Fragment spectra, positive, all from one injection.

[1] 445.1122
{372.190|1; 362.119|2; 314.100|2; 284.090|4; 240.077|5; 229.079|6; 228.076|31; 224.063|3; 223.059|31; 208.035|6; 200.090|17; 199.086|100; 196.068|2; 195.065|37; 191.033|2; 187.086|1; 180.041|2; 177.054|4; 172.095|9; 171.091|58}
Ion formula probably C22H21O10+. A better scan would help confirm this. Some main peaks are unassigned, so the spectrum may be mixed. It comes off at 8.5 min.

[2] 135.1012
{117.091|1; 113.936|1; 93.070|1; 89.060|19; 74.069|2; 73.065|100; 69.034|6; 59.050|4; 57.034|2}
[M+H]+ of C6H14O3, probably 2-(2-Ethoxyethoxy)ethanol, CCOCCOCCO. Estimated probability 0.80. It comes off at 8.3 min.
Structure candidates for C6H14O3 [M+H]+, most likely first: 2-(2-Ethoxyethoxy)ethanol, CCOCCOCCO 0.80; other 0.20
Fragment ions: 89.060 = C4H9O2+ loss of C2H6O; 73.065 = C4H9O+ (*CCOCC); 69.034 = C4H5O+ loss of C2H10O2; 59.050 = C3H7O+ loss of C3H8O2

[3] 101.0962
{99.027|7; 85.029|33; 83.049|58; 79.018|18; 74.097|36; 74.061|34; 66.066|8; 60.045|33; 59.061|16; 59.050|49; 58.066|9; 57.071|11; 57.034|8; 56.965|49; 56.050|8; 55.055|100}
Ion formula probably C6H13O+. A better scan would help confirm this. It comes off at 8.2 min.

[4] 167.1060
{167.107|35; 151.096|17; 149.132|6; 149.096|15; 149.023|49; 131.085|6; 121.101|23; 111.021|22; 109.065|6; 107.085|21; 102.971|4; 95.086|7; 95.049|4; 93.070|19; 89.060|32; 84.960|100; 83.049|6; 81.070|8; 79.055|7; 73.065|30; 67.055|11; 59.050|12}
C10H15O2+; most likely C10H14O2 as [M+H]+. No structure assigned. It comes off at 8.5 min.

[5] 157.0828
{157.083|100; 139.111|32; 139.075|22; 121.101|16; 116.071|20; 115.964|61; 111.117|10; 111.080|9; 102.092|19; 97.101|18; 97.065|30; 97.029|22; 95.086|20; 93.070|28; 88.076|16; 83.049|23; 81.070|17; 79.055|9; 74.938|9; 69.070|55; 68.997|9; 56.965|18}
Ion formula probably C6H14NaO3+. This ion alone may not settle the call. Some main peaks are unassigned, so the spectrum may be mixed. It comes off at 8.4 min.

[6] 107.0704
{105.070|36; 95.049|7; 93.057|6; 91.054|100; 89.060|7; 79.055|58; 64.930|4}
Composition C4H11O3+; not identified further. A better scan would help confirm this. Some main peaks are unassigned, so the spectrum may be mixed. It comes off at 8.2 min.

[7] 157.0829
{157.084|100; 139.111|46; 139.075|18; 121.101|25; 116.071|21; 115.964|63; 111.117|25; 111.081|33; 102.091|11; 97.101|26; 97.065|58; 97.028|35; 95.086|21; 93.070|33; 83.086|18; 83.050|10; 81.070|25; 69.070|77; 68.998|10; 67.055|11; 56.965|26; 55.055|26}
Ion formula probably C6H14NaO3+. A better scan would help confirm this. It comes off at 8.2 min.

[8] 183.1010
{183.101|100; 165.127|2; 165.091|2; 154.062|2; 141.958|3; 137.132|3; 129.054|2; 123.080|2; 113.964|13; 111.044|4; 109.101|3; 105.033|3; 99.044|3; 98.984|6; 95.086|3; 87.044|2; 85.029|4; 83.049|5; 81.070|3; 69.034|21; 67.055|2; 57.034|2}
C10H15O3+; most likely C10H14O3 as [M+H]+. No structure assigned. Estimated probability 0.73. It comes off at 8.4 min.
Fragment ions: 183.101 = C10H15O3+ (precursor); 165.091 = C10H13O2+ loss of H2O; 129.054 = C6H9O3+ loss of C4H6; 123.080 = C8H11O+ loss of C2H4O2; 111.044 = C6H7O2+ loss of C4H8O; 109.101 = C8H13+ loss of C2H2O3; 105.033 = C7H5O+ loss of C3H10O2; 99.044 = C5H7O2+ loss of C5H8O; 95.086 = C7H11+ loss of C3H4O3; 87.044 = C4H7O2+ loss of C6H8O; 85.029 = C4H5O2+ loss of C6H10O; 83.049 = C5H7O+; 81.070 = C6H9+; 69.034 = C4H5O+; 67.055 = C5H7+; 57.034 = C3H5O+

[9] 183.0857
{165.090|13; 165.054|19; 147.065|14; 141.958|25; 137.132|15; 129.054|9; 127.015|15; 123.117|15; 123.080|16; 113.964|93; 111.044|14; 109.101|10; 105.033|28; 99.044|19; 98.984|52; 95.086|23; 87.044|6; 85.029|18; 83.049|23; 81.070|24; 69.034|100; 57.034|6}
Tentatively Mannitol, OCC(O)C(O)C(O)C(O)CO or a related isomer (C6H14O6, [M+H]+). It comes off at 8.5 min.

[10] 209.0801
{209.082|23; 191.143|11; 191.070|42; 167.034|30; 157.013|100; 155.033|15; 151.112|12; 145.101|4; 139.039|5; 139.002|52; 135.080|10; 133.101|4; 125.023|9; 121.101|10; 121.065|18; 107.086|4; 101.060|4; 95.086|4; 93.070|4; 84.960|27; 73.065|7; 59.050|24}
Composition C11H13O4+; not identified further. Estimated probability 1.00. It comes off at 8.4 min.
Fragment ions: 209.082 = C11H13O4+ (precursor); 191.070 = C11H11O3+ loss of H2O; 167.034 = C8H7O4+ loss of C3H6; 155.033 = C7H7O4+ loss of C4H6; 139.039 = C7H7O3+ loss of C4H6O; 135.080 = C9H11O+ loss of C2H2O3; 125.023 = C6H5O3+ loss of C5H8O; 121.101 = C9H13+ loss of C2O4; 121.065 = C8H9O+ loss of C3H4O3; 101.060 = C5H9O2+; 93.070 = C7H9+; 73.065 = C4H9O+; 59.050 = C3H7O+

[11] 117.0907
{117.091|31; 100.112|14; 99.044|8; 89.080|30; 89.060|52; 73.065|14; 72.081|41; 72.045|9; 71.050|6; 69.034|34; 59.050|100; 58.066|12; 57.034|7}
Ion formula probably C6H13O2+. Estimated probability 0.76. It comes off at 8.3 min.
Fragment ions: 117.091 = C6H13O2+ (precursor); 89.060 = C4H9O2+ loss of C2H4; 73.065 = C4H9O+ loss of C2H4O; 71.050 = C4H7O+ loss of C2H6O; 69.034 = C4H5O+ loss of C2H8O; 59.050 = C3H7O+ loss of C3H6O; 57.034 = C3H5O+ loss of C3H8O

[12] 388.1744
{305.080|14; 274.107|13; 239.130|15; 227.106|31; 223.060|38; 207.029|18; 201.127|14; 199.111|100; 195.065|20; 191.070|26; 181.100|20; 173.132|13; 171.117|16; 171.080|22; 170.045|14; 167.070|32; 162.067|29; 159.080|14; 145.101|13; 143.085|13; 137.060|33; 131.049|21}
C21H26NO6+; most likely C21H25NO6 as [M+H]+. No structure assigned. Estimated probability 0.80. It comes off at 8.2 min.
Fragment ions: 274.107 = C15H16NO4+; 239.130 = C16H17NO+•; 227.106 = C15H15O2+; 223.060 = C11H11O5+; 207.029 = C10H7O5+; 201.127 = C14H17O+; 199.111 = C14H15O+; 195.065 = C10H11O4+; 191.070 = C11H11O3+; 173.132 = C13H17+; 171.117 = C13H15+; 171.080 = C12H11O+; 170.045 = C7H8NO4+; 167.070 = C9H11O3+; 162.067 = C10H10O2+•; 159.080 = C11H11O+; 145.101 = C11H13+; 143.085 = C11H11+; 137.060 = C8H9O2+; 131.049 = C9H7O+

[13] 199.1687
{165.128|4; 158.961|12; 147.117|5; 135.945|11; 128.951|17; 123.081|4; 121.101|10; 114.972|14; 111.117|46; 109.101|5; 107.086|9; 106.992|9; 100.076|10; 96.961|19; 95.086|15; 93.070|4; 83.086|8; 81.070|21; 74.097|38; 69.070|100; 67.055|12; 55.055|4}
C12H23O2+; most likely C12H22O2 as [M+H]+. No structure assigned. Estimated probability 0.87. It comes off at 8.2 min.
Fragment ions: 147.117 = C11H15+ loss of CH8O2; 121.101 = C9H13+ loss of C3H10O2; 111.117 = C8H15+ loss of C4H8O2; 109.101 = C8H13+ loss of C4H10O2; 107.086 = C8H11+ loss of C4H12O2; 95.086 = C7H11+; 93.070 = C7H9+; 83.086 = C6H11+; 81.070 = C6H9+; 69.070 = C5H9+; 67.055 = C5H7+; 55.055 = C4H7+

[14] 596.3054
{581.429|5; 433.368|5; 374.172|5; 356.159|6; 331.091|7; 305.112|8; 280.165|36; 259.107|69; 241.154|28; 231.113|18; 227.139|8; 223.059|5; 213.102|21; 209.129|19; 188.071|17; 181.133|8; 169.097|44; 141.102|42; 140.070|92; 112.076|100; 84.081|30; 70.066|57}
Likely CC1NC(=O)C(NC(=O)c2ccccc2)C(C)OC(=O)C2CCCCN2C(=O)C2CCCCN2C(=O)C2CCCN2C1=O or a close isomer (C31H41N5O7, [M+H]+). Estimated probability 0.75. It comes off at 8.4 min.
Structure candidates for C31H41N5O7 [M+H]+, most likely first: CC1NC(=O)C(NC(=O)c2ccccc2)C(C)OC(=O)C2CCCCN2C(=O)C2CCCCN2C(=O)C2CCCN2C1=O 0.75; other 0.25
Fragment ions: 374.172 = C19H24N3O5+; 356.159 = C19H22N3O4+; 305.112 = C15H17N2O5+; 280.165 = C14H22N3O3+; 259.107 = C14H15N2O3+; 241.154 = C12H21N2O3+; 231.113 = C13H15N2O2+; 227.139 = C11H19N2O3+; 223.059 = C11H11O5+; 213.102 = C13H13N2O+; 209.129 = C11H17N2O2+; 188.071 = C11H10NO2+; 181.133 = C10H17N2O+; 169.097 = C8H13N2O2+; 141.102 = C7H13N2O+; 140.070 = C7H10NO2+; 112.076 = C6H10NO+; 84.081 = C5H10N+; 70.066 = C4H8N+

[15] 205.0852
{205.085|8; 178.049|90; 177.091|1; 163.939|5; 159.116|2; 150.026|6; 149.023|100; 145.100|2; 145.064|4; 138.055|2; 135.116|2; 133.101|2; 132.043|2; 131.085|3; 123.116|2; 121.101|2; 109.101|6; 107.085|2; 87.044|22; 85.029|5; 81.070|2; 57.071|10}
Likely Monobutyl phthalate, CCCCOC(=O)c1ccccc1C(=O)O or a close isomer (C12H14O4, [M+H-H2O]+). Estimated probability 0.75. It comes off at 8.4 min.
Structure candidates for C12H14O4 [M+H-H2O]+, most likely first: Monobutyl phthalate, CCCCOC(=O)c1ccccc1C(=O)O 0.30; other 0.70
Fragment ions: 205.085 = C12H13O3+ (precursor); 149.023 = C8H5O3+ loss of C4H8; 145.064 = C10H9O+ loss of C2H4O2; 87.044 = C4H7O2+; 85.029 = C4H5O2+; 57.071 = C4H9+

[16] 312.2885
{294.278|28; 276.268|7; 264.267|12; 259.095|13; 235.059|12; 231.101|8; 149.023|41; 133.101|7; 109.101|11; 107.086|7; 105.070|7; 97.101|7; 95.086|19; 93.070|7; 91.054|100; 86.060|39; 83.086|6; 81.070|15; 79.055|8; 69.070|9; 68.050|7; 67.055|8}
A weak lead: SPB 19:2;O2, C19H37NO2, [M+H]+. Estimated probability 0.83. It comes off at 8.3 min.
Fragment ions: 294.278 = C19H36NO+ loss of H2O; 276.268 = C19H34N+ loss of 2 H2O; 133.101 = C10H13+; 109.101 = C8H13+; 107.086 = C8H11+; 105.070 = C8H9+; 97.101 = C7H13+; 95.086 = C7H11+; 93.070 = C7H9+; 91.054 = C7H7+; 86.060 = C4H8NO+; 83.086 = C6H11+; 81.070 = C6H9+; 79.055 = C6H7+; 69.070 = C5H9+; 68.050 = C4H6N+; 67.055 = C5H7+

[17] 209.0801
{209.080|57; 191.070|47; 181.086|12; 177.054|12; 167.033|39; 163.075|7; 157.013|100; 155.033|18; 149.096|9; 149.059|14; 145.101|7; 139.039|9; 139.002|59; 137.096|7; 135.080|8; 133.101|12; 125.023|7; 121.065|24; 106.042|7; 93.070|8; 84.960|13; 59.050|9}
Composition C11H13O4+; not identified further. Estimated probability 1.00. It comes off at 8.3 min.
Fragment ions: 209.080 = C11H13O4+ (precursor); 191.070 = C11H11O3+ loss of H2O; 181.086 = C10H13O3+ loss of CO; 177.054 = C10H9O3+ loss of CH4O; 167.033 = C8H7O4+ loss of C3H6; 163.075 = C10H11O2+ loss of CH2O2; 155.033 = C7H7O4+ loss of C4H6; 149.059 = C9H9O2+ loss of C2H4O2; 139.039 = C7H7O3+ loss of C4H6O; 137.096 = C9H13O+ loss of C2O3; 135.080 = C9H11O+ loss of C2H2O3; 125.023 = C6H5O3+ loss of C5H8O; 121.065 = C8H9O+ loss of C3H4O3; 93.070 = C7H9+; 59.050 = C3H7O+

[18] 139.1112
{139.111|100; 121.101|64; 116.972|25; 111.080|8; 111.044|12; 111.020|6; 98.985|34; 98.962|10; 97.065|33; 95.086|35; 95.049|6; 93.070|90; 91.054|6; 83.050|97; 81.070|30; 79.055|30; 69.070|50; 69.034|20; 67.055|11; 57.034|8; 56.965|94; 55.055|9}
C9H15O+; most likely C9H14O as [M+H]+. No structure assigned. Estimated probability 0.71. It comes off at 8.5 min.
Structure candidates for C9H14O [M+H]+, most likely first: Isophorone, CC1=CC(=O)CC(C)(C)C1 0.04; 7-methylocta-1,6-dien-3-one, C=CC(=O)CCC=C(C)C 0.04; Trans,cis-2,6-Nonadienal, CCC=CCCC=CC=O 0.03; other 0.89
Fragment ions: 139.111 = C9H15O+ (precursor); 121.101 = C9H13+ loss of H2O; 111.080 = C7H11O+ loss of C2H4; 97.065 = C6H9O+ loss of C3H6; 95.086 = C7H11+ loss of C2H4O; 95.049 = C6H7O+ loss of C3H8; 93.070 = C7H9+ loss of C2H6O; 91.054 = C7H7+ loss of C2H8O; 83.050 = C5H7O+ loss of C4H8; 81.070 = C6H9+ loss of C3H6O; 79.055 = C6H7+ loss of C3H8O; 69.070 = C5H9+ loss of C4H6O; 69.034 = C4H5O+ loss of C5H10; 67.055 = C5H7+ loss of C4H8O; 57.034 = C3H5O+ loss of C6H10; 55.055 = C4H7+ loss of C5H8O

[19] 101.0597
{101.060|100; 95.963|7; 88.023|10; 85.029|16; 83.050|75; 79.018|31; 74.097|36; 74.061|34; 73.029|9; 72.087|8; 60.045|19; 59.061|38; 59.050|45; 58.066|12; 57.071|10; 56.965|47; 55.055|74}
C5H9O2+; most likely C5H8O2 as [M+H]+. No structure assigned. It comes off at 8.4 min.

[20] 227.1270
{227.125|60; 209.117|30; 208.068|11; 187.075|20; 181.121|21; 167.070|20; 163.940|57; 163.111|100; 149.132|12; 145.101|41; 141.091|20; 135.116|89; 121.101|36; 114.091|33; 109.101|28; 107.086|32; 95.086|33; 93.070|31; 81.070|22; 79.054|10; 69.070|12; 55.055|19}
Precursor loses H2O to 209.117, CH2O2 + H2O to 163.111, C5H8O4 to 95.086, C6H10O4 to 81.070. Fragments with one fitting formula: 149.132 C11H17+, 141.091 C8H13O2+, 135.116 C10H15+, 121.101 C9H13+, 109.101 C8H13+, 107.086 C8H11+, 95.086 C7H11+, 93.070 C7H9+, 81.070 C6H9+, 79.054 C6H7+, 69.070 C5H9+, 55.055 C4H7+. No formula scored well. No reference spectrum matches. It comes off at 8.3 min.

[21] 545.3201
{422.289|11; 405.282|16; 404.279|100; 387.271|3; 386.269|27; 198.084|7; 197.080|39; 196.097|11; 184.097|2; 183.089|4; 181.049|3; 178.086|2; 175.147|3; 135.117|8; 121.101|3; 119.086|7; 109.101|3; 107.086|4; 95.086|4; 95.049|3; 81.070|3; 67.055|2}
Fragments with one fitting formula: 135.117 C10H15+, 119.086 C9H11+. Candidate ion formulas, none certain: C30H45N2O7+ 0.47. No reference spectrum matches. It comes off at 8.2 min.

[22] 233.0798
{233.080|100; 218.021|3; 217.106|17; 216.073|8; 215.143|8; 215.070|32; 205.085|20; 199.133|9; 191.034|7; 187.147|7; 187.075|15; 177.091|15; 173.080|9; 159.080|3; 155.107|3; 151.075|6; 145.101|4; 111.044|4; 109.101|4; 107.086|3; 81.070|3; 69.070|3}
C13H13O4+; most likely C13H12O4 as [M+H]+. No structure assigned. Estimated probability 0.81. It comes off at 8.4 min.
Structure candidates, most likely first: Citrinin, CC1=C2C(=COC(C)C2C)C(=O)C(C(=O)O)=C1O as [M+H-H2O]+ 0.11; CC=Cc1cc2cc(OC)cc(O)c2c(=O)o1 as [M+H]+ (in silico) 0.03; other 0.86
Fragment ions: 233.080 = C13H13O4+ (precursor); 215.070 = C13H11O3+ loss of H2O; 205.085 = C12H13O3+ loss of CO; 191.034 = C10H7O4+ loss of C3H6; 187.075 = C12H11O2+ loss of CH2O2; 177.091 = C11H13O2+ loss of C2O2; 159.080 = C11H11O+ loss of C2H2O3; 151.075 = C9H11O2+ loss of C4H2O2; 145.101 = C11H13+ loss of C2O4; 111.044 = C6H7O2+; 81.070 = C6H9+; 69.070 = C5H9+

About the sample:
Organisms in the study include: Bacteria, Fungi
MS platform: Q Exactive Plus
Material: building material coupon swab
Setting: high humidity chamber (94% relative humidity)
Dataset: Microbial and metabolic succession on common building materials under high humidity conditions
Keywords: metabolomics, built environment
